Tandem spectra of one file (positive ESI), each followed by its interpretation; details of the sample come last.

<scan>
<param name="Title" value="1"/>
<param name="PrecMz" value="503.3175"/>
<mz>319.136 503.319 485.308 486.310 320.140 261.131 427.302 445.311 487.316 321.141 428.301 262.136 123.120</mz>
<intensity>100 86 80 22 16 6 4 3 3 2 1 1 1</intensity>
<label>"C12H24NaO8+" "C24H48NaO9+ precursor" "C24H46NaO8+" "" "" "C10H22NaO6+" "C22H44NaO6+" "" "" "" "" "" ""</label>
</scan>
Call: C24H48NaO9+; most likely C24H48O9 as [M+Na]+. No structure assigned. Confidence 0.83. Observed at 298 s.

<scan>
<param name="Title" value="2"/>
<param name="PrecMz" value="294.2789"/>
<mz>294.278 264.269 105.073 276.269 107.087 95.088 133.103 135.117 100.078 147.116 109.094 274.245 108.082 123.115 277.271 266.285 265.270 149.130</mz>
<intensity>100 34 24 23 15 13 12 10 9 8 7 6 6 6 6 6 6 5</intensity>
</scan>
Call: Losses from the precursor: H2O to 276.269, CO to 266.285, CH2O to 264.269. By mass alone: 135.117 C10H15+. Observed at 338 s.

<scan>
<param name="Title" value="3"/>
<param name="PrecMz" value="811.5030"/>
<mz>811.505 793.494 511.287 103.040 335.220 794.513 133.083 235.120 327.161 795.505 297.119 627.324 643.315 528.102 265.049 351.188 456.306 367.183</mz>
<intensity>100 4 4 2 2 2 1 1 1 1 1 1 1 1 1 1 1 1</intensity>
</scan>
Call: Losses from the precursor: H2O to 793.494. By mass alone: 103.040 C4H7O3+. Observed at 307 s.

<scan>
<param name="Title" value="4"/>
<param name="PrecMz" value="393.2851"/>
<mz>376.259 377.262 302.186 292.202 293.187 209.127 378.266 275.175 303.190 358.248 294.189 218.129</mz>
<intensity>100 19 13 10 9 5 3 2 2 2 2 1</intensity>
<label>"C21H34N3O3+" "" "" "C16H26N3O2+" "C16H25N2O3+" "" "" "" "" "" "" ""</label>
</scan>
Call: [M+NH4]+ of C21H33N3O3; best candidate, uncertain: CC(C)(C)C(=O)Nc1cc(NC(=O)C(C)(C)C)cc(NC(=O)C(C)(C)C)c1. Likely class: Benzene and substituted derivatives. Confidence 0.67. Observed at 311 s.
Structure candidates for C21H33N3O3 [M+NH4]+, most likely first: CC(C)(C)C(=O)Nc1cc(NC(=O)C(C)(C)C)cc(NC(=O)C(C)(C)C)c1: 0.67; N-[3,5-bis(2-methylbutanoylamino)phenyl]-2-methylbutanamide, CCC(C)C(=O)Nc1cc(NC(=O)C(C)CC)cc(NC(=O)C(C)CC)c1: 0.05; none of these: 0.28

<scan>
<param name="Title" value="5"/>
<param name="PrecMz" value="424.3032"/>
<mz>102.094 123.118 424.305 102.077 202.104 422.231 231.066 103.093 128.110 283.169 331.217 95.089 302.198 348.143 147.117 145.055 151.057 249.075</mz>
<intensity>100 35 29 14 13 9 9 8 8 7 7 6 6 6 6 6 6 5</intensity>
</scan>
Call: Best ion formula, uncertain: C24H42NO5+. A better scan would help confirm this. Much of the strong signal is not assigned to this ion. Observed at 280 s.

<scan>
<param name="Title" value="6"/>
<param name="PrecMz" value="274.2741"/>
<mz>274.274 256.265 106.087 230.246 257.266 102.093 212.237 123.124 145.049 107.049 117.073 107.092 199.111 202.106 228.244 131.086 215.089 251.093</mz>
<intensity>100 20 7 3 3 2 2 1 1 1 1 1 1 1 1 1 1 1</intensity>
<label>"C16H36NO2+ precursor" "C16H34NO+" "C4H12NO2+" "" "" "C5H12NO+" "C14H30N+" "" "" "" "" "" "" "" "" "" "" ""</label>
</scan>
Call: [M+H]+ of C16H35NO2; a weak lead is Lauryldiethanolamine, CCCCCCCCCCCCN(CCO)CCO or something close to it. Confidence 0.65. Observed at 295 s.
Structure candidates, most likely first: Lauryldiethanolamine, CCCCCCCCCCCCN(CCO)CCO as [M+H]+: 0.65; Palmitic acid, CCCCCCCCCCCCCCCC(=O)O as [M+NH4]+: 0.03; none of these: 0.32

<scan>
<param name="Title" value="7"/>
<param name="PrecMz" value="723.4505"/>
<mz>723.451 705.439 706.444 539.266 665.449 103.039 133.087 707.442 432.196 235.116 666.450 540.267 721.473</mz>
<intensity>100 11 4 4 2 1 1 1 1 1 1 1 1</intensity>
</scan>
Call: By mass alone: 133.087 C6H13O3+, 103.039 C4H7O3+. Observed at 305 s.

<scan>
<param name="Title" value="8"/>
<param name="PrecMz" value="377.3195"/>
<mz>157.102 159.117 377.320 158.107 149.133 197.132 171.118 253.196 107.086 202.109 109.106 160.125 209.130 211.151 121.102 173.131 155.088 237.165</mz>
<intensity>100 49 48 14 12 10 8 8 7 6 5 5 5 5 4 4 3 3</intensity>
<label>"C12H13+" "C12H15+" "C28H41+ precursor" "" "C11H17+" "C15H17+" "C13H15+" "C19H25+" "C8H11+" "" "" "" "" "" "" "" "" ""</label>
</scan>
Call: Best ion formula, uncertain: C28H41+. Confidence 0.75. Observed at 355 s.

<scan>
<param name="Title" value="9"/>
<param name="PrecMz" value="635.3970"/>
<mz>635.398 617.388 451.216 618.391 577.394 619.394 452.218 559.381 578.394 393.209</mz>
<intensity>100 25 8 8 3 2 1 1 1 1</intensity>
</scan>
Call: Candidate ion formulas, none certain: C39H55O7+ 0.62. Top candidate: [M+H]+ of C39H54O7. Assuming C39H55O7+: assigned ions: 617.388 C39H53O6+, 577.394 C37H53O5+, 559.381 C37H51O4+, 451.216 C27H31O6+. Losses from the precursor: H2O to 617.388. Observed at 302 s.

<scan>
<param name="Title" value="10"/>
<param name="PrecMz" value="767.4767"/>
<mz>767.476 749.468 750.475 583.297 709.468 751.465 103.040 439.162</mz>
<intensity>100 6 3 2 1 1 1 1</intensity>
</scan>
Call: Losses from the precursor: H2O to 749.468. By mass alone: 103.040 C4H7O3+. Observed at 305 s.

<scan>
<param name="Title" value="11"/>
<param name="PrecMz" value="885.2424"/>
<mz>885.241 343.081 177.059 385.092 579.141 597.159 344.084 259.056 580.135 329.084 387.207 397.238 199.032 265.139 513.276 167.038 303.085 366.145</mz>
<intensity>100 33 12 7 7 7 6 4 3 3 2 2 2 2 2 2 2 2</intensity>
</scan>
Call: Likely COc1cc(C=CC(=O)OCC2OC(COC(C)=O)(OC3OC(COC(C)=O)C(OC(C)=O)C(O)C3OC(C)=O)C(OC(=O)C=Cc3ccc(O)c(OC)c3)C2O)ccc1O or a close isomer (C40H46O21, [M+Na]+). Likely class: Carboxylic acids and derivatives. Confidence 0.90. Observed at 281 s.
Structure candidates for C40H46O21 [M+Na]+, most likely first: COc1cc(C=CC(=O)OCC2OC(COC(C)=O)(OC3OC(COC(C)=O)C(OC(C)=O)C(O)C3OC(C)=O)C(OC(=O)C=Cc3ccc(O)c(OC)c3)C2O)ccc1O: 0.16; COc1cc(C=CC(=O)OCC2OC(COC(C)=O)(OC3OC(COC(C)=O)C(O)C(OC(C)=O)C3OC(C)=O)C(OC(=O)C=Cc3ccc(O)c(OC)c3)C2O)ccc1O: 0.10; COc1cc(C=CC(=O)OCC2OC(COC(C)=O)(OC3OC(COC(C)=O)C(OC(C)=O)C(OC(C)=O)C3O)C(OC(=O)C=Cc3ccc(O)c(OC)c3)C2O)ccc1O: 0.06; COc1cc(C=CC(=O)OCC2OC(CO)(OC3OC(COC(C)=O)C(OC(C)=O)C(O)C3OC(C)=O)C(OC(=O)C=Cc3ccc(OC(C)=O)c(OC)c3)C2O)ccc1O (in silico): 0.04; none of these: 0.64

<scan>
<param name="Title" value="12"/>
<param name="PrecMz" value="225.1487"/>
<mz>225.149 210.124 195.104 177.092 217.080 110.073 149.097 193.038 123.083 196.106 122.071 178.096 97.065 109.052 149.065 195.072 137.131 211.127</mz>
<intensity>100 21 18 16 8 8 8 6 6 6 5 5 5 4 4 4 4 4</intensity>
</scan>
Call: Best ion formula, uncertain: C13H21O3+. Observed at 283 s.

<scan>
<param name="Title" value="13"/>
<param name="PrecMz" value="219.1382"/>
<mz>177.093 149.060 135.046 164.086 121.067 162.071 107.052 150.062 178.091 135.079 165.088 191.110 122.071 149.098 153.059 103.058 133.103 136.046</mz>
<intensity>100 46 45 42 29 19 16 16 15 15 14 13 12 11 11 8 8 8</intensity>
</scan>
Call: Best ion formula, uncertain: C14H19O2+. The call may need more than this one scan. Much of the strong signal is not assigned to this ion. Observed at 288 s.

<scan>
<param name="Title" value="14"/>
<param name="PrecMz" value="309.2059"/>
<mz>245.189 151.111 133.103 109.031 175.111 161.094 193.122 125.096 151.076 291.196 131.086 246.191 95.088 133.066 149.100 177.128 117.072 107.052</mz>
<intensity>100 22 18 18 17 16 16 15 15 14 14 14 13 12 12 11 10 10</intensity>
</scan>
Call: Composition C18H29O4+; not identified further. A better scan would help confirm this. Observed at 328 s.

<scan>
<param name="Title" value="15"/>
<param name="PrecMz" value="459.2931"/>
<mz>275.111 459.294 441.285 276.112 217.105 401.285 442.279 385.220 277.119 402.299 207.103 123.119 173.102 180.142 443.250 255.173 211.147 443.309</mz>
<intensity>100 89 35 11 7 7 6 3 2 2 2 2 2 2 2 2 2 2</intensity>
<label>"C10H20NaO7+" "" "C22H42NaO7+" "" "C8H18NaO5+" "" "" "" "" "" "" "" "" "" "" "" "" ""</label>
</scan>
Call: C22H44NaO8+; most likely C22H44O8 as [M+Na]+. No structure assigned. Confidence 0.82. Observed at 320 s.

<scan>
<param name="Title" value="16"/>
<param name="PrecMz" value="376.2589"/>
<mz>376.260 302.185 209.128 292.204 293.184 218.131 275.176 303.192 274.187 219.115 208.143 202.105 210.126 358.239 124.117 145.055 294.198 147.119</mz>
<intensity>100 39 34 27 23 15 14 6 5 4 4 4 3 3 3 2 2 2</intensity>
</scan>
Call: Best ion formula, uncertain: C21H34N3O3+. A better scan would help confirm this. Observed at 314 s.

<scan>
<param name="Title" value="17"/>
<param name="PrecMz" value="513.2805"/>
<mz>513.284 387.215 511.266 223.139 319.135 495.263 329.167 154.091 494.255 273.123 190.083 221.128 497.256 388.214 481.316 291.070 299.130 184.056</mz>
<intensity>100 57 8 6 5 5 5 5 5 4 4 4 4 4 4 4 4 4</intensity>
<label>"C28H42NaO7+ precursor" "" "" "" "" "" "" "" "" "" "" "" "C27H38NaO7+" "" "" "" "C18H19O4+" ""</label>
</scan>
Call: Best ion formula, uncertain: C28H42NaO7+. A better scan would help confirm this. Confidence 0.81. Observed at 283 s.

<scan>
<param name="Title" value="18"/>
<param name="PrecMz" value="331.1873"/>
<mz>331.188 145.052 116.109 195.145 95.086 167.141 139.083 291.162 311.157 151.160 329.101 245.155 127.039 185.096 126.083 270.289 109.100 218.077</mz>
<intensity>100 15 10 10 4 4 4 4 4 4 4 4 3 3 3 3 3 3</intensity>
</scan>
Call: Best ion formula, uncertain: C18H28NaO4+. Observed at 328 s.

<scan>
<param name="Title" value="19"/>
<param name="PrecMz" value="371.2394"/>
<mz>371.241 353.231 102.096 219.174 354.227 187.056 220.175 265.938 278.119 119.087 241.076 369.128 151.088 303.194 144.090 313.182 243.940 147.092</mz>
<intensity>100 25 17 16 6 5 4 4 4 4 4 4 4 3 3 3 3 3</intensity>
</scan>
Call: Losses from the precursor: H2O to 353.231. By mass alone: 119.087 C9H11+. Observed at 294 s.

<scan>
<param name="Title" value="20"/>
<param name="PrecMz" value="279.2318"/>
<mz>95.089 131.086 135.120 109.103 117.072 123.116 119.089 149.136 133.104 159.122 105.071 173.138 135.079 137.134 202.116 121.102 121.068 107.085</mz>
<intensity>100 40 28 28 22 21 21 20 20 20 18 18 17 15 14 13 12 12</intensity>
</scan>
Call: Composition C18H31O2+; not identified further. A better scan would help confirm this. Much of the strong signal is not assigned to this ion. Observed at 357 s.

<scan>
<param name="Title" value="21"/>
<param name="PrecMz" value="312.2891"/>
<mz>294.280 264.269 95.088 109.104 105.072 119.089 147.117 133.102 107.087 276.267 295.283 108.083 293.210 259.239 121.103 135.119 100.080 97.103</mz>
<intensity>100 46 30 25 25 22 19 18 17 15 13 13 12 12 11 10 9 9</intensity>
<label>"C19H36NO+" "C18H34N+" "" "" "" "" "C11H15+" "C10H13+" "" "" "" "" "" "" "C9H13+" "" "" ""</label>
</scan>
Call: Composition C19H38NO2+; not identified further. A better scan would help confirm this. Confidence 0.97. Observed at 339 s.

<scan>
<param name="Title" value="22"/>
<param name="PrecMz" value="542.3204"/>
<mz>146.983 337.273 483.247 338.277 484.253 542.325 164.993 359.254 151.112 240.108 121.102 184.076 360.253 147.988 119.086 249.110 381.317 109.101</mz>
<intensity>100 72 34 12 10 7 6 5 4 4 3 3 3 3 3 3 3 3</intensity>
<label>"C2H5NaO4P+" "" "C23H41NaO7P+" "" "" "C26H50NNaO7P+ precursor" "C2H7NaO5P+" "" "C10H15O+" "" "" "" "" "" "" "" "" ""</label>
</scan>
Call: C26H50NNaO7P+; most likely C26H50NO7P as [M+Na]+. No structure assigned. Likely class: Glycerophospholipids. Confidence 0.97. Observed at 344 s.

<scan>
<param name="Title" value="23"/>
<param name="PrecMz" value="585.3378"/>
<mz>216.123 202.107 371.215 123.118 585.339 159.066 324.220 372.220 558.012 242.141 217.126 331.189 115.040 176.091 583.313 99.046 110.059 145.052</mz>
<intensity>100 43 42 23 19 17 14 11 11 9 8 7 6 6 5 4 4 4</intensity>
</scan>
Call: By mass alone: 123.118 C9H15+, 115.040 C5H7O3+. Observed at 291 s.

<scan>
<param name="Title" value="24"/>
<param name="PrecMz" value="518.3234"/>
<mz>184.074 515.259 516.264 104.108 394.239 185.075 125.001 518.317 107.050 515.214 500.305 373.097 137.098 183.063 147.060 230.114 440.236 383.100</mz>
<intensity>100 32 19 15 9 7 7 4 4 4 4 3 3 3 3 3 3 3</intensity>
<label>"C5H15NO4P+" "" "" "C5H14NO+" "C18H37NO6P+" "" "C2H6O4P+" "" "C7H7O+" "" "" "" "" "" "" "" "" ""</label>
</scan>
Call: Tentatively the lipid LPC 18:3 (C26H48NO7P, [M+H]+). Confidence 0.58. Observed at 334 s.

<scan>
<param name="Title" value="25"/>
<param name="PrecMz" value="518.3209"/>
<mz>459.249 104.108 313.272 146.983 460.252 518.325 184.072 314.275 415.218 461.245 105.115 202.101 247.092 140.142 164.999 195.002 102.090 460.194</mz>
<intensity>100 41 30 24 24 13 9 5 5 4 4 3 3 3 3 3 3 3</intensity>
<label>"C21H41NaO7P+" "C5H14NO+" "" "" "" "C24H50NNaO7P+ precursor" "" "" "" "" "" "" "" "" "" "" "" ""</label>
</scan>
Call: Probably LPC 16:0, C24H50NO7P, as [M+Na]+. A better scan would help confirm this. Confidence 0.75. Observed at 361 s.

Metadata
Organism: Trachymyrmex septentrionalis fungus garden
Mass spectrometer: maXis
Study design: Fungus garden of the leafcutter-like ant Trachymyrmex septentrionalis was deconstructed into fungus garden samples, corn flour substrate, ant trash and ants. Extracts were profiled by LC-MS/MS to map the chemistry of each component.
This injection: material: ant trash material; method: C18 reversed phase, ESI positive, maXis Q-TOF; extract: dichloromethane:methanol 2:1
Data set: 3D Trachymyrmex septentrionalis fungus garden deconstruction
